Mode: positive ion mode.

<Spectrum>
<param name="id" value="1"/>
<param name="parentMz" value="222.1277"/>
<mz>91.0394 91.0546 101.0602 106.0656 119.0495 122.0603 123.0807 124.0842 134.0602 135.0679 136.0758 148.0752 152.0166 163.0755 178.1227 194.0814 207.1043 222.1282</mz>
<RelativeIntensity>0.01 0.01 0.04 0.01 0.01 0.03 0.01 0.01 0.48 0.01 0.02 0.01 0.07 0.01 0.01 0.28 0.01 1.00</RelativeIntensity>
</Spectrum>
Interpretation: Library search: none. No confident formula. Low-mass fragments fit 101.0602 C5H9O2+. Retention time: 428 s.

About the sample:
Source given for the study: environmental samples
Acquired on: Q Exactive
Method: acidic mobile phase
Material: seawater dissolved organic matter
Setting: surface seawater, pier
Study: 2D-DOM I
Keywords: DOM, Metabolomics, Non-targted Metabolomics
